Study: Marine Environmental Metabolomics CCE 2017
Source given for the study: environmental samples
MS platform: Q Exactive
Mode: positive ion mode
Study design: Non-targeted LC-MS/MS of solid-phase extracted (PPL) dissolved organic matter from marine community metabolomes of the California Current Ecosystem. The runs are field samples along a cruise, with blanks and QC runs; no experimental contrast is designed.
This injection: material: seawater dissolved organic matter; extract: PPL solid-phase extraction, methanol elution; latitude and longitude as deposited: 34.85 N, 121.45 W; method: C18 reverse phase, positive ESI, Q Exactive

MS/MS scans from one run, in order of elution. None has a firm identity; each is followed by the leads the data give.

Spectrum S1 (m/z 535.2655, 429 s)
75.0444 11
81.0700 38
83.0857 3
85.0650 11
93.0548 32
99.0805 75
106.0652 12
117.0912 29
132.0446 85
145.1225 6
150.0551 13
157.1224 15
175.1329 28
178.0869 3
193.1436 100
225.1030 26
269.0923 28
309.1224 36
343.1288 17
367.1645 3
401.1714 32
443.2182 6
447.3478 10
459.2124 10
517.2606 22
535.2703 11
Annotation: Low-mass fragments fit 157.1224 C9H17O2+, 145.1225 C8H17O2+, 117.0912 C6H13O2+, 106.0652 C7H8N+, 99.0805 C6H11O+, 93.0548 C3H9O3+, 85.0650 C5H9O+, 81.0700 C6H9+, 75.0444 C3H7O2+.

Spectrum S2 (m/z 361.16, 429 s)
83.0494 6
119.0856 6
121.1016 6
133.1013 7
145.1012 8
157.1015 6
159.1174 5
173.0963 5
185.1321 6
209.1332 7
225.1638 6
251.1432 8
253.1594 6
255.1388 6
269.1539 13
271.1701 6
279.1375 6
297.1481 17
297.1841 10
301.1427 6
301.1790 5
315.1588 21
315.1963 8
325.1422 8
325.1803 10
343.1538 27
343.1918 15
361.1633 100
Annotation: Low-mass fragments fit 159.1174 C12H15+, 157.1015 C12H13+, 145.1012 C11H13+, 133.1013 C10H13+, 121.1016 C9H13+, 119.0856 C9H11+, 83.0494 C5H7O+.

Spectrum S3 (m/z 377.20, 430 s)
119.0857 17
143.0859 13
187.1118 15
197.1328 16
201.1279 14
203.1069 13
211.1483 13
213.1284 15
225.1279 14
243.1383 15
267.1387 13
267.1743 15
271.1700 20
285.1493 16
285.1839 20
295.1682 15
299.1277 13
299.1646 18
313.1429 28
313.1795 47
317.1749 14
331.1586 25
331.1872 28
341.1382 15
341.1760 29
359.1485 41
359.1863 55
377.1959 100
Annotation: Reads as calcium adduct ion (CaC17H36NO3Cl+).

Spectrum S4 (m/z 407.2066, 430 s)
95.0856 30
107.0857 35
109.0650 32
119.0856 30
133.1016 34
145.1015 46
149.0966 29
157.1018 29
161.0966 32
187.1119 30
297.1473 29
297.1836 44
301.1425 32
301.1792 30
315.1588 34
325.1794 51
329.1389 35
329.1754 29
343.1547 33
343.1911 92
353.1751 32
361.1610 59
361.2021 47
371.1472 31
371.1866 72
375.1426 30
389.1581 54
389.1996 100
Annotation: Low-mass fragments fit 157.1018 C12H13+, 149.0966 C10H13O+, 145.1015 C11H13+, 133.1016 C10H13+, 119.0856 C9H11+, 109.0650 C7H9O+, 107.0857 C8H11+, 95.0856 C7H11+.

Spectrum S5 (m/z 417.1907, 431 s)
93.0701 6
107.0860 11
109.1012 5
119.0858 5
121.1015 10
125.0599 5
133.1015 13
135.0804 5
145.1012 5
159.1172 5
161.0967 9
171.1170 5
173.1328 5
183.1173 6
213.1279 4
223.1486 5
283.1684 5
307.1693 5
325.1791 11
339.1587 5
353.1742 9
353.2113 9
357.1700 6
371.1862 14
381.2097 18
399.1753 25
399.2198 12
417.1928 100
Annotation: Low-mass fragments fit 173.1328 C13H17+, 171.1170 C13H15+, 159.1172 C12H15+, 145.1012 C11H13+, 135.0804 C9H11O+, 133.1015 C10H13+, 125.0599 C7H9O2+, 121.1015 C9H13+, 119.0858 C9H11+, 109.1012 C8H13+, 107.0860 C8H11+, 93.0701 C7H9+.

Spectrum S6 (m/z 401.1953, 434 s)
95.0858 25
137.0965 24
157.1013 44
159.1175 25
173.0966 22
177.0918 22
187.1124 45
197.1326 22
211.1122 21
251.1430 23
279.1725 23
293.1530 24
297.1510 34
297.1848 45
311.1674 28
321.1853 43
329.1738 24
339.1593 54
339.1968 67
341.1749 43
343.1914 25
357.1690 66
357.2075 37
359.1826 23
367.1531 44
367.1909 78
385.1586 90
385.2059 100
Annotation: Reads as calcium adduct ion (CaC17H33N2O6+).

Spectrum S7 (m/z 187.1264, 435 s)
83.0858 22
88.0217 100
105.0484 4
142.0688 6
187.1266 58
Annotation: Low-mass fragments fit 83.0858 C6H11+.

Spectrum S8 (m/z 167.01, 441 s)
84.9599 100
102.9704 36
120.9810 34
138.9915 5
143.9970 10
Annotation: Reads as calcium adduct ion (CaC3H8N2O2Na+).

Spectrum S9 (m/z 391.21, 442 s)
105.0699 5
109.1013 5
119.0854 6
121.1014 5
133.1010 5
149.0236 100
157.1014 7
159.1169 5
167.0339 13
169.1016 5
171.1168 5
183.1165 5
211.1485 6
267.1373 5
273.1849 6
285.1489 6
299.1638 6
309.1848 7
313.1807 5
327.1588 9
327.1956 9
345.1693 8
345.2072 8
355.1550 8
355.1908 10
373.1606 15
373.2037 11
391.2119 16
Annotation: Low-mass fragments fit 159.1169 C12H15+, 157.1014 C12H13+, 121.1014 C9H13+, 119.0854 C9H11+.

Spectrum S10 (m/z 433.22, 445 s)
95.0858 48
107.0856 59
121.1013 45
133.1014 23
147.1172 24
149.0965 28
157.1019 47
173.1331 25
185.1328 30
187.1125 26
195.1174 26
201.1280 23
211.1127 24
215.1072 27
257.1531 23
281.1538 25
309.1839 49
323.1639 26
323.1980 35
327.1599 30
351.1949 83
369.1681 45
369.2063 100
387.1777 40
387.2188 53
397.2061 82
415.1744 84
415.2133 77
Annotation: Low-mass fragments fit 173.1331 C13H17+, 157.1019 C12H13+, 149.0965 C10H13O+, 147.1172 C11H15+, 133.1014 C10H13+, 121.1013 C9H13+, 107.0856 C8H11+, 95.0858 C7H11+.

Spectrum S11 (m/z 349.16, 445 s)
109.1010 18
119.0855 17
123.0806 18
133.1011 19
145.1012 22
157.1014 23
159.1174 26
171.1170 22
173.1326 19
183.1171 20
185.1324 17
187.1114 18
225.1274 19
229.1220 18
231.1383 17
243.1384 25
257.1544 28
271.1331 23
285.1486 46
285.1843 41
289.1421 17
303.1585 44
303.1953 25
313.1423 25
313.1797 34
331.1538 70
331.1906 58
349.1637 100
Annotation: Reads as calcium adduct ion (CaC14H31NO4S+).

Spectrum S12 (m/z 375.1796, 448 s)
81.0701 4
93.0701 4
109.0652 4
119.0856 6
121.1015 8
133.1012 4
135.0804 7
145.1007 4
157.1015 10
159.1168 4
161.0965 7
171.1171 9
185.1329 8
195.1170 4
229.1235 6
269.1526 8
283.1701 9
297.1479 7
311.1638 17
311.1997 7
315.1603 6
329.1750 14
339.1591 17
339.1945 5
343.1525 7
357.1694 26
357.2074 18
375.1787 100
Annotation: Low-mass fragments fit 171.1171 C13H15+, 159.1168 C12H15+, 157.1015 C12H13+, 135.0804 C9H11O+, 133.1012 C10H13+, 121.1015 C9H13+, 119.0856 C9H11+, 109.0652 C7H9O+, 93.0701 C7H9+, 81.0701 C6H9+.

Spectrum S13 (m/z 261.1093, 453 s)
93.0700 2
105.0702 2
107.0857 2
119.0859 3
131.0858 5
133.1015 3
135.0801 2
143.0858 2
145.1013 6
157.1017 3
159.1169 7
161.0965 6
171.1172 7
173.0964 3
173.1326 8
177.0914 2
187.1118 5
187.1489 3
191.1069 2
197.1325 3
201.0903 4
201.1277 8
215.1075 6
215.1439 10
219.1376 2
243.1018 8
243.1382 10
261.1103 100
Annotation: Low-mass fragments fit 159.1169 C12H15+, 145.1013 C11H13+, 133.1015 C10H13+, 131.0858 C10H11+, 119.0859 C9H11+, 107.0857 C8H11+, 105.0702 C8H9+, 93.0700 C7H9+.

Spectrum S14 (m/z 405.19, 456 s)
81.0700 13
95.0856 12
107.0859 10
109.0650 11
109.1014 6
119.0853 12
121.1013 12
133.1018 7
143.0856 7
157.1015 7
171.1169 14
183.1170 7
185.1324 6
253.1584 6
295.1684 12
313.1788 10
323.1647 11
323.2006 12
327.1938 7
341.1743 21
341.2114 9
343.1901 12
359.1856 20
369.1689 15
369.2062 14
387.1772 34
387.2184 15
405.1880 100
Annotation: Low-mass fragments fit 171.1169 C13H15+, 157.1015 C12H13+, 143.0856 C11H11+, 133.1018 C10H13+, 121.1013 C9H13+, 119.0853 C9H11+, 109.1014 C8H13+, 109.0650 C7H9O+, 107.0859 C8H11+, 95.0856 C7H11+, 81.0700 C6H9+.

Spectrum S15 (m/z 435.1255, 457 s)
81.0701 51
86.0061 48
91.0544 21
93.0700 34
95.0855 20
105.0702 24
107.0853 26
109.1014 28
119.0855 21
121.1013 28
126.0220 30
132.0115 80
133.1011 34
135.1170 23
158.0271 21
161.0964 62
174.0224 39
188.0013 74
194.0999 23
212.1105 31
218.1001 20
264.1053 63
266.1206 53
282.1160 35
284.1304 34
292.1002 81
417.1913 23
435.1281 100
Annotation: Low-mass fragments fit 135.1170 C10H15+, 133.1011 C10H13+, 121.1013 C9H13+, 119.0855 C9H11+, 109.1014 C8H13+, 107.0853 C8H11+, 105.0702 C8H9+, 95.0855 C7H11+, 93.0700 C7H9+, 91.0544 C7H7+, 81.0701 C6H9+.

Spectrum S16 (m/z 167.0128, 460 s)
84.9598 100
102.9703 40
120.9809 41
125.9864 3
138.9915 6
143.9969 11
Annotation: Likely inorganic or metal-containing ion.

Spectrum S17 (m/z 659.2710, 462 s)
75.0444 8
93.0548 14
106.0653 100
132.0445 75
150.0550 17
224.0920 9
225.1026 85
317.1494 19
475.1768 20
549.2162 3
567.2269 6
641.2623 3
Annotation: Low-mass fragments fit 106.0653 C7H8N+, 93.0548 C3H9O3+, 75.0444 C3H7O2+.

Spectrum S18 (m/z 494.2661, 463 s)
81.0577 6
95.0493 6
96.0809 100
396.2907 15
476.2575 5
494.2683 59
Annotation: Low-mass fragments fit 96.0809 C6H10N+, 95.0493 C6H7O+.

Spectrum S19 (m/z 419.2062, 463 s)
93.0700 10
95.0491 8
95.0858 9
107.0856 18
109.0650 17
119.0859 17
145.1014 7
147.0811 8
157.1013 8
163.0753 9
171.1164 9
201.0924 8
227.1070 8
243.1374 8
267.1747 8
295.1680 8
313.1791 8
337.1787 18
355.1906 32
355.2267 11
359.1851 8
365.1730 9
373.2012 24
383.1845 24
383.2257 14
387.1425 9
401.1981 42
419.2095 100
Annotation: Low-mass fragments fit 171.1164 C13H15+, 157.1013 C12H13+, 145.1014 C11H13+, 119.0859 C9H11+, 109.0650 C7H9O+, 107.0856 C8H11+, 95.0858 C7H11+, 95.0491 C6H7O+, 93.0700 C7H9+.
